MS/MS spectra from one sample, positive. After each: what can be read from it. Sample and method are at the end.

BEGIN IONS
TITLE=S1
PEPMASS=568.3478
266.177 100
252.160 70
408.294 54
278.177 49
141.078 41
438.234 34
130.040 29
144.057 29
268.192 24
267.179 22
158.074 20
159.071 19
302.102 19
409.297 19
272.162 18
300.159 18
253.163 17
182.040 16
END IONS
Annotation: Low-mass fragments fit 130.040 C7H4N3+. No formula scored well. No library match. Retention 4.3 min.

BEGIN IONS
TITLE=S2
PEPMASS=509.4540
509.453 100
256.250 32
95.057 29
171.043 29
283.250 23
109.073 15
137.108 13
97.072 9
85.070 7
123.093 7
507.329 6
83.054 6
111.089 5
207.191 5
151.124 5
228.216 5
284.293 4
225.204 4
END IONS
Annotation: Low-mass fragments fit 151.124 C9H15N2+, 137.108 C8H13N2+. No formula scored well. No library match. Retention 6.8 min.

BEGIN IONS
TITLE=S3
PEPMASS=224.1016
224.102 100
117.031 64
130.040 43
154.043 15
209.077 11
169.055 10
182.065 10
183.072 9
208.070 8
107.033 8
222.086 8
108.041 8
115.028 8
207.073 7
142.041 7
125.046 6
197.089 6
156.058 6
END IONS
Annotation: No formula scored well. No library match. Retention 3.7 min.

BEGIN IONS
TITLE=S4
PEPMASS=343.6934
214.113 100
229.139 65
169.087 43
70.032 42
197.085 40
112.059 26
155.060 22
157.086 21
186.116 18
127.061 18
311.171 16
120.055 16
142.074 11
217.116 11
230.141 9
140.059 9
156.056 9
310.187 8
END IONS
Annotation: Low-mass fragments fit 120.055 C6H6N3+. No formula scored well. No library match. Retention 3.0 min.

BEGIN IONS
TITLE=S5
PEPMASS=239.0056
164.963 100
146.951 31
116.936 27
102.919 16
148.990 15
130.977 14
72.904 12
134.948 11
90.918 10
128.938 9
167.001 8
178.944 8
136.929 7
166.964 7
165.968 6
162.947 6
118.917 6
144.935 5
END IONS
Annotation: Likely inorganic or metal-containing ion. Confidence 0.80. Retention 9.7 min.

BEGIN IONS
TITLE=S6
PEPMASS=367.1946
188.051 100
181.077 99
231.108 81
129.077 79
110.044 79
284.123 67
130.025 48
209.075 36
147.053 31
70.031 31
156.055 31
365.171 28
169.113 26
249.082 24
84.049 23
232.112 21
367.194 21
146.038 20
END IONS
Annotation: Low-mass fragments fit 156.055 C9H6N3+. No formula scored well. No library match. Retention 1.1 min.

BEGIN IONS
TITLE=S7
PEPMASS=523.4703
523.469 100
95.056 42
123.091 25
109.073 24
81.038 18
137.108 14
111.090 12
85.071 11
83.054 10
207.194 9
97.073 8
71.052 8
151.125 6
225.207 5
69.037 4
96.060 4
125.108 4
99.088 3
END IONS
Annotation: Low-mass fragments fit 125.108 C7H13N2+, 123.091 C7H11N2+. No formula scored well. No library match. Retention 7.2 min.

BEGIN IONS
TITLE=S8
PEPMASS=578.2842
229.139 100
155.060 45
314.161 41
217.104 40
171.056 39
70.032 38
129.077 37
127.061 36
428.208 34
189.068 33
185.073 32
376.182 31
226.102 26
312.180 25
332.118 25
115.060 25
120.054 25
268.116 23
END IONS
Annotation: No formula scored well. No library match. Retention 2.4 min.

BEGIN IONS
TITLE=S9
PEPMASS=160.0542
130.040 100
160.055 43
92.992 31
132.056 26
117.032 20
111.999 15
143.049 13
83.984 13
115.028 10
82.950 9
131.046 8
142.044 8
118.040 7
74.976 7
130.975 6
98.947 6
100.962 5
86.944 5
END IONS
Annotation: No formula scored well. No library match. Retention 5.0 min.

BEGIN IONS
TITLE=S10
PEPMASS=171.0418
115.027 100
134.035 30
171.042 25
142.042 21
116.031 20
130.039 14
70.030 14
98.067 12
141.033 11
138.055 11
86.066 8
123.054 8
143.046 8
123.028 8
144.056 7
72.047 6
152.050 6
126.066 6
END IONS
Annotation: No formula scored well. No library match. Retention 0.9 min.

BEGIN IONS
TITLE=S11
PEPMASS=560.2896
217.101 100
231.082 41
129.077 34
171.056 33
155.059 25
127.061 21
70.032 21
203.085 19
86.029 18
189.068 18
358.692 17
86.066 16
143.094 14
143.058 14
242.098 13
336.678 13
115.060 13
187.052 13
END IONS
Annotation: No formula scored well. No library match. Retention 2.5 min.

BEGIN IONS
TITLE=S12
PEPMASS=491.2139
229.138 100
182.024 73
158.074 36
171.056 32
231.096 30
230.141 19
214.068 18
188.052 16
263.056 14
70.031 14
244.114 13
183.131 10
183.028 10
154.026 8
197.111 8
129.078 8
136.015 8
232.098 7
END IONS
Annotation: No formula scored well. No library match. Retention 1.8 min.

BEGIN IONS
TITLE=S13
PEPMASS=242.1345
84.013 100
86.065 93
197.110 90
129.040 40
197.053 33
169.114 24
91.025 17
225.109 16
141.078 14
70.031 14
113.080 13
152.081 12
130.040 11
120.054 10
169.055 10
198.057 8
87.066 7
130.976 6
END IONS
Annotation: No formula scored well. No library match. Retention 1.2 min.

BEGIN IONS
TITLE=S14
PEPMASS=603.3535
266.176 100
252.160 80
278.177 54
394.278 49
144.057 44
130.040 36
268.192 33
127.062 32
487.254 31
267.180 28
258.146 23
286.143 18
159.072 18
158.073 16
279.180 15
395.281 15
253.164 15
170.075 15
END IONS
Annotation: Low-mass fragments fit 130.040 C7H4N3+. No formula scored well. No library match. Retention 4.3 min.

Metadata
Species named by the depositors: Skin microbe isolates
Acquired on: impact HD
Study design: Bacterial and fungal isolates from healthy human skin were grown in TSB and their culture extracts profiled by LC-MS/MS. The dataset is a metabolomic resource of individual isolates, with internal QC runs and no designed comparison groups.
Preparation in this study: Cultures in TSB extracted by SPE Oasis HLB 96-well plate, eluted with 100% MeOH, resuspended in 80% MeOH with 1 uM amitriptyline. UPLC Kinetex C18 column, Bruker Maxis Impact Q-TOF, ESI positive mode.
Medium: TSB
Setting: human skin isolate
Extract: SPE HLB, 100% MeOH elution
Material: culture extract of skin isolate
Title: Human Skin Microbiome Isolates
Tags: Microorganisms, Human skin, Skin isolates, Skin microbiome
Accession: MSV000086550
